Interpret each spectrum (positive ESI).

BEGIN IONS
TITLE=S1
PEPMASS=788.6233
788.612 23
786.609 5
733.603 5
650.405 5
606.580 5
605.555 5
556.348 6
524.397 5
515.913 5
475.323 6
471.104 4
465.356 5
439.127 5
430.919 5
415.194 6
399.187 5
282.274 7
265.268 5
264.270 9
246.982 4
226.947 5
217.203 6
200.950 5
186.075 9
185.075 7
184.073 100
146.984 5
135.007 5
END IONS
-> Likely formula C44H86NO8P ([M+H]+, ion C44H87NO8P+). Estimated probability 0.81. RT 12.6 min.
Fragment ions: 733.603 C42H86O7P+ (loss of C2HNO); 606.580 C39H76NO3+ (loss of C5H11O5P); 465.356 C28H49O5+; 264.270 C18H34N+; 146.984 C4H4O4P+

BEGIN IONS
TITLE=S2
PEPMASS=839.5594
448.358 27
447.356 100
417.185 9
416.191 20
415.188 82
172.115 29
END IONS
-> Best ion formula, uncertain: C48H81NaO8P+. Another ion of the same compound would help confirm this. Estimated probability 0.71. RT 12.7 min.

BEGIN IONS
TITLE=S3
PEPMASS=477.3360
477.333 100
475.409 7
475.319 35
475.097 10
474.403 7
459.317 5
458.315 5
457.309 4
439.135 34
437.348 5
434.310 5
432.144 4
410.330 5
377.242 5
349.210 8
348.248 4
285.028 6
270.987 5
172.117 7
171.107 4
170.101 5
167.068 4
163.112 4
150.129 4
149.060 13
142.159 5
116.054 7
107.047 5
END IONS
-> By mass alone: 150.129 C10H16N+, 142.159 C9H20N+. No formula scored well. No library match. RT 12.8 min.

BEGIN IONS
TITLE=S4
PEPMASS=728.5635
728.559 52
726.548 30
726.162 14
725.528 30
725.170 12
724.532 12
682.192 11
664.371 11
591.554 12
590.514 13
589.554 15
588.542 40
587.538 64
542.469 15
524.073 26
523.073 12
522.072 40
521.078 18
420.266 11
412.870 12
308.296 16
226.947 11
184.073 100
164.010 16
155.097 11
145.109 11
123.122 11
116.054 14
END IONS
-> Best ion formula, uncertain: C41H79NO7P+. A better scan would help confirm this. Estimated probability 0.81. RT 12.8 min.
Fragment ions: 728.559 C41H79NO7P+ (precursor); 590.514 C37H68NO4+ (loss of C4H11O3P); 589.554 C39H73O3+ (loss of C2H6NO4P); 588.542 C35H75NO3P+ (loss of C6H4O4); 587.538 C39H71O3+ (loss of C2H8NO4P); 542.469 C32H65NO3P+ (loss of C9H14O4); 308.296 C20H38NO+; 164.010 C4H7NO4P+

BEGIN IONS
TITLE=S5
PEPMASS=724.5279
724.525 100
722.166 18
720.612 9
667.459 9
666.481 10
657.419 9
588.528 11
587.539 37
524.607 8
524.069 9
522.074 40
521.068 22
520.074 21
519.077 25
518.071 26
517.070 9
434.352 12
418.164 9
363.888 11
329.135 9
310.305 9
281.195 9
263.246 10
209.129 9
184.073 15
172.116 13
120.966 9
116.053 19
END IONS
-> Best ion formula, uncertain: C39H76NNaO7P+. Another ion of the same compound would help confirm this. Some main peaks are unassigned, so the spectrum may be mixed. RT 12.8 min.

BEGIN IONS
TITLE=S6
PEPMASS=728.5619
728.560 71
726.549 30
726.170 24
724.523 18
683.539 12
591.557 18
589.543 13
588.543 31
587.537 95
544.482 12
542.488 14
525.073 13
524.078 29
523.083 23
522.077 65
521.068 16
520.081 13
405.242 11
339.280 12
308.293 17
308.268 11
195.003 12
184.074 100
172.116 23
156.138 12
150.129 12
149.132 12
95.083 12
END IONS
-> Best ion formula, uncertain: C41H79NO7P+. Estimated probability 0.82. RT 12.8 min.
Fragment ions: 728.560 C41H79NO7P+ (precursor); 683.539 C40H76O6P+ (loss of CH3NO); 587.537 C39H71O3+ (loss of C2H8NO4P); 542.488 C36H64NO2+ (loss of C5H15O5P); 405.242 C20H38O6P+; 308.293 C20H38NO+; 195.003 C5H8O6P+; 156.138 C9H18NO+; 150.129 C10H16N+; 149.132 C11H17+; 95.083 C7H11+

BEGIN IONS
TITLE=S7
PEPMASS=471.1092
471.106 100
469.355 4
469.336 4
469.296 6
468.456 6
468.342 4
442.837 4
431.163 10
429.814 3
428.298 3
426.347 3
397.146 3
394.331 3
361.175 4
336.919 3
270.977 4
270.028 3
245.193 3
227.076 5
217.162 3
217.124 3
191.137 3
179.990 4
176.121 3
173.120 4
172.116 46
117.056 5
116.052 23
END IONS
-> Formula candidates: C19H23N2O10S+ (score 0.11, explains 56%). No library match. RT 12.9 min.

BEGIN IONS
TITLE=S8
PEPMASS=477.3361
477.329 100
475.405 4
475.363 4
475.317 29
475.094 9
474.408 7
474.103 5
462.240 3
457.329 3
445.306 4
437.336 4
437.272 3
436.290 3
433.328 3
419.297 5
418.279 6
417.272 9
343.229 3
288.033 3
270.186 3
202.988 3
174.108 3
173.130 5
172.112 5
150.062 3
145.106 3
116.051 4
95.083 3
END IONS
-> Mass differences fit HF to 457.329, CH4O to 445.306. No formula scored well. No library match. RT 13.1 min.

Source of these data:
Source: Fusobacterium nucleatum
Acquired on: maXis
Preparation in this study: Biofilm ethyl acetate extraction, then acetonitrile/methanol; UHPLC Kinetex C18 with maXis qTOF, positive ESI, m/z 100-2000, data-dependent MS/MS.
Material: biofilm extract
Dataset: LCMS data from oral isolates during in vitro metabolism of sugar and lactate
Keywords: oral bacteria
